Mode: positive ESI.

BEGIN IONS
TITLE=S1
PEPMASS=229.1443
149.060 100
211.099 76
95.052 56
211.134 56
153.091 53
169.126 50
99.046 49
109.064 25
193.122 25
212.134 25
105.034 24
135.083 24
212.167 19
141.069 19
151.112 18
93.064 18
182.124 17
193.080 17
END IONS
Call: Best ion formula, uncertain: C12H21O4+. tR 128 s.

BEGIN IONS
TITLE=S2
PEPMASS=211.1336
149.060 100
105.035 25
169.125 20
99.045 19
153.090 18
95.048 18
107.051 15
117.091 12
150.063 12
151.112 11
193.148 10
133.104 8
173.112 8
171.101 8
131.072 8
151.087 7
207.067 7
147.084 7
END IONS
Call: Best ion formula, uncertain: C12H19O3+. Confidence 0.57. tR 130 s.
Assigned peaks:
  95.048 = C6H7O+
  99.045 = C5H7O2+
  105.035 = C7H5O+
  107.051 = C7H7O+
  117.091 = C6H13O2+
  131.072 = C6H11O3+
  133.104 = C10H13+
  149.060 = C9H9O2+
  151.112 = C10H15O+
  169.125 = C10H17O2+

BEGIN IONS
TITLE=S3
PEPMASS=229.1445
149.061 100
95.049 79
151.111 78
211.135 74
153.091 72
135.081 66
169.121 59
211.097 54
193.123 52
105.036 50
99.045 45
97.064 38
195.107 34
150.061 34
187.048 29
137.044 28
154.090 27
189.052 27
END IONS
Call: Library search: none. Formula: undetermined. Neutral losses: H2O to 211.135, 2 H2O to 193.123. tR 130 s.

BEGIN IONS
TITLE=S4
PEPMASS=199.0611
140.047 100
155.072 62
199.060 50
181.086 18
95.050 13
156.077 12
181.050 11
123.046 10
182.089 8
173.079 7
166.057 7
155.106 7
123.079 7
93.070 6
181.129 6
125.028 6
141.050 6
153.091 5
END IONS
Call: Tentatively Syringic acid, COc1cc(C(=O)O)cc(OC)c1O or a related isomer (C9H10O5, [M+H]+). Class: Benzene and substituted derivatives. Confidence 0.63. tR 133 s.
Assigned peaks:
  93.070 = C7H9+
  95.050 = C6H7O+
  123.046 = C7H7O2+
  155.072 = C8H11O3+
  181.050 = C9H9O4+
  199.060 = C9H11O5+ precursor
Candidates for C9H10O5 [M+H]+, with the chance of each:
  Syringic acid, COc1cc(C(=O)O)cc(OC)c1O: 0.32
  3-Hydroxy-4,5-dimethoxybenzoic acid, COc1cc(C(=O)O)cc(O)c1OC: 0.20
  none of these: 0.48

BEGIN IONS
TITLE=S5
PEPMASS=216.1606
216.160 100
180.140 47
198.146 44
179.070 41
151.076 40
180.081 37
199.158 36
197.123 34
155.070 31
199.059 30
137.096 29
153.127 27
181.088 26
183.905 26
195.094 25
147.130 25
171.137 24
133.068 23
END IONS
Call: Best ion formula, uncertain: C11H22NO3+. tR 133 s.

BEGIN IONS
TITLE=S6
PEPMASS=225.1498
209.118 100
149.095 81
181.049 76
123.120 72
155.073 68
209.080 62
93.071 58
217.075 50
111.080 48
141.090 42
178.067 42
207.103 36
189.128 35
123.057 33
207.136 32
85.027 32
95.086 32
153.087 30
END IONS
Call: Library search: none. Formula: undetermined. Neutral losses: 2 H2O to 189.128. Small ions: 123.120 C9H15+, 93.071 C7H9+. tR 133 s.

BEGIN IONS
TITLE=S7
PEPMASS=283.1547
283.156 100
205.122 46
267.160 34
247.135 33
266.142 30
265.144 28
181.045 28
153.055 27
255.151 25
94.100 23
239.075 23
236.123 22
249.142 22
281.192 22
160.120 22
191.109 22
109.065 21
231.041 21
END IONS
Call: Best ion formula, uncertain: C15H23O5+. Much of the strong signal is not assigned to this ion. tR 135 s.

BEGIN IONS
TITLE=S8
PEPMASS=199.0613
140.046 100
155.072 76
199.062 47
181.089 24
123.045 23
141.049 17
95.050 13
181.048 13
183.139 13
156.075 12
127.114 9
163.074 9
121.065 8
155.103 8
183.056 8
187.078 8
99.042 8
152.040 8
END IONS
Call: Tentatively Syringic acid, COc1cc(C(=O)O)cc(OC)c1O (C9H10O5, [M+H]+). Confidence 0.56. tR 136 s.
Assigned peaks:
  95.050 = C6H7O+
  121.065 = C8H9O+
  123.045 = C7H7O2+
  155.072 = C8H11O3+
  199.062 = C9H11O5+ precursor
Candidates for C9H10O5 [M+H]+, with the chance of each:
  Syringic acid, COc1cc(C(=O)O)cc(OC)c1O: 0.56
  3-Hydroxy-4,5-dimethoxybenzoic acid, COc1cc(C(=O)O)cc(O)c1OC: 0.20
  none of these: 0.24

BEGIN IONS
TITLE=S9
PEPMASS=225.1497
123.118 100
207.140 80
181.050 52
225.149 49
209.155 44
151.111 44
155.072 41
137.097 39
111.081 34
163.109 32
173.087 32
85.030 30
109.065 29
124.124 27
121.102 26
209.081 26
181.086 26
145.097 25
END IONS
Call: Composition C13H21O3+; not identified further. tR 136 s.

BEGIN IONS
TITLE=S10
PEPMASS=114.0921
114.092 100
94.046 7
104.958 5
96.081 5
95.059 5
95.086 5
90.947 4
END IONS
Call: C6H12NO+; most likely C6H11NO as [M+H]+. No structure assigned. tR 138 s.

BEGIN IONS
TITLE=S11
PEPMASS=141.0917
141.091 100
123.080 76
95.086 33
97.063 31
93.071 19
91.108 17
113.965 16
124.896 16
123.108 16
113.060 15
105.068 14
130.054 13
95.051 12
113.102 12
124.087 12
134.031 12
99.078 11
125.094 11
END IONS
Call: Composition C8H13O2+; not identified further. tR 140 s.

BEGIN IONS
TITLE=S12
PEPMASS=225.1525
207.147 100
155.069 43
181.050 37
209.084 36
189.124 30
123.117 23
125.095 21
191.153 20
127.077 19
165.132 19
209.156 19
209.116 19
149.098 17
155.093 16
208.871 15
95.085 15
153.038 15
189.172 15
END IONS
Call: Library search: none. Formula: undetermined. Neutral losses: C2H4O2 to 165.132. tR 140 s.

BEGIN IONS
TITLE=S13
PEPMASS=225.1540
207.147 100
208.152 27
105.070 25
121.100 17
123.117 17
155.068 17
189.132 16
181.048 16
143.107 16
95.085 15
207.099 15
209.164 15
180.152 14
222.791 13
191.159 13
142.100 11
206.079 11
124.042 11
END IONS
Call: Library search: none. Formula: undetermined. Neutral losses: 2 H2O to 189.132. tR 142 s.

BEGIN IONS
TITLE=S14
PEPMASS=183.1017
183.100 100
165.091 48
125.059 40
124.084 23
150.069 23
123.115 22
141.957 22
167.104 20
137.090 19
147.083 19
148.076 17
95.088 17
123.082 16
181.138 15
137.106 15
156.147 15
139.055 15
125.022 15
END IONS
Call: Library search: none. Formula: undetermined. Neutral losses: H2O to 165.091, C2H4O2 to 123.082. tR 143 s.

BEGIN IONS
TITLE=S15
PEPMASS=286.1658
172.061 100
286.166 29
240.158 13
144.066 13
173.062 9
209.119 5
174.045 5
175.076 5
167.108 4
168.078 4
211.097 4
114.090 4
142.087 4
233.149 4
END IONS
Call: C14H24NO5+; most likely C14H23NO5 as [M+H]+. No structure assigned. Class: Carboxylic acids and derivatives. This scan alone may not settle the call. Confidence 0.89. tR 144 s.
Assigned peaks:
  142.087 = C7H12NO2+
  144.066 = C6H10NO3+
  167.108 = C10H15O2+
  172.061 = C7H10NO4+
  175.076 = C11H11O2+
  209.119 = C12H17O3+
  211.097 = C11H15O4+
  286.166 = C14H24NO5+ precursor

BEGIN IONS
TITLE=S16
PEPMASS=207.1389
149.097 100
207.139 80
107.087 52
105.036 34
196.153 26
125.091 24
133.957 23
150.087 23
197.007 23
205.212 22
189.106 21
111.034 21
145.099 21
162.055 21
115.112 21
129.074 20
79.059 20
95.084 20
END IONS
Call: Best ion formula, uncertain: C13H19O2+. Much of the strong signal is not assigned to this ion. tR 145 s.

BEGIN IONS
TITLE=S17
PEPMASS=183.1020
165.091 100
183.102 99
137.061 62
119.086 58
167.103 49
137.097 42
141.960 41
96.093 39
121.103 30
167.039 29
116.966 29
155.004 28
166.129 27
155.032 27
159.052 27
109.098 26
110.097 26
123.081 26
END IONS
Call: Best ion formula, uncertain: C10H15O3+. Much of the strong signal is not assigned to this ion. tR 147 s.

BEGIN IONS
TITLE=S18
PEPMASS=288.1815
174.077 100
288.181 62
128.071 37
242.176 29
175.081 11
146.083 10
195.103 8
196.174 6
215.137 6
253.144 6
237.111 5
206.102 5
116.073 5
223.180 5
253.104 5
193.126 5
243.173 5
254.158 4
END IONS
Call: Best ion formula, uncertain: C14H26NO5+. Confidence 0.54. tR 153 s.
Assigned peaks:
  116.073 = C5H10NO2+
  128.071 = C6H10NO2+
  146.083 = C6H12NO3+
  174.077 = C7H12NO4+
  195.103 = C11H15O3+
  242.176 = C13H24NO3+
  253.144 = C14H21O4+
  288.181 = C14H26NO5+ precursor

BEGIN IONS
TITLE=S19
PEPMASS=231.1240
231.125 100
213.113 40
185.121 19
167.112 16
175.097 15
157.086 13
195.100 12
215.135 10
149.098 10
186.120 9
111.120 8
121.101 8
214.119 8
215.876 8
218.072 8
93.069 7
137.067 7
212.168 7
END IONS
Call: Best ion formula, uncertain: C11H19O5+. tR 153 s.

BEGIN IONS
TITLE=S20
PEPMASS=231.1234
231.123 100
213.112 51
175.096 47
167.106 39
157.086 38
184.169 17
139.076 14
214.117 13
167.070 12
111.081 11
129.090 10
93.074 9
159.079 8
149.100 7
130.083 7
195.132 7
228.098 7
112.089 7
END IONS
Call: Best ion formula, uncertain: C11H19O5+. Confidence 0.81. tR 154 s.
Assigned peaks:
  111.081 = C7H11O+
  139.076 = C8H11O2+
  157.086 = C8H13O3+
  167.106 = C10H15O2+
  175.096 = C8H15O4+
  213.112 = C11H17O4+
  231.123 = C11H19O5+ precursor

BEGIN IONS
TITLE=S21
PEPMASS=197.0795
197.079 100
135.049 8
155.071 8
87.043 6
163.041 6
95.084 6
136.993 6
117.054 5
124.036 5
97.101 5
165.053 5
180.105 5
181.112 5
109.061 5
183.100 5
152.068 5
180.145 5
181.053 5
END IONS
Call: Composition C8H14NaO4+; not identified further. Another ion of the same compound would help confirm this. tR 154 s.

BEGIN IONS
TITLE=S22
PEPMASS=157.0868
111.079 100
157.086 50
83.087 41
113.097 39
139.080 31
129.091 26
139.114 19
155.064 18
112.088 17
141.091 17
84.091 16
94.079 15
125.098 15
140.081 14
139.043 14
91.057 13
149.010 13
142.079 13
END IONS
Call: Best ion formula, uncertain: C8H13O3+. tR 157 s.

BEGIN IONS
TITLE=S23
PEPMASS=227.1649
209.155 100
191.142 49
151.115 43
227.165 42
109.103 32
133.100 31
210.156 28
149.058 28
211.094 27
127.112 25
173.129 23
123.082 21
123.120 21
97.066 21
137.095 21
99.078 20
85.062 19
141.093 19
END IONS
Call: Best ion formula, uncertain: C13H23O3+. Much of the strong signal is not assigned to this ion. tR 158 s.

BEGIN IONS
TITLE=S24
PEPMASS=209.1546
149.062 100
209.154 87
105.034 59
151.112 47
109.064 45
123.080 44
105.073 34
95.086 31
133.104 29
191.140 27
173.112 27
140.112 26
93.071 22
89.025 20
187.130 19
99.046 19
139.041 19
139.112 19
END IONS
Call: Best ion formula, uncertain: C13H21O2+. Possibly formed in the source. tR 162 s.

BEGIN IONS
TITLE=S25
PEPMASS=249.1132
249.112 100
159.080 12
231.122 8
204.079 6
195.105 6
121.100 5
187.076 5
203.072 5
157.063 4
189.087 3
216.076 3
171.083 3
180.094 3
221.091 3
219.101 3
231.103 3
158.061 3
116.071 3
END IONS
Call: Composition C14H17O4+; not identified further. This scan alone may not settle the call. tR 162 s.

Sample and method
Source: Homo sapiens
Instrument: maXis
Preparation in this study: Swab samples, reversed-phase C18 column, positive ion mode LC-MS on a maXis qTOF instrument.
Sample metadata: method: C18 column, positive mode, maXis; material: swab, mouth
Title: Surferbiome Morocco
MassIVE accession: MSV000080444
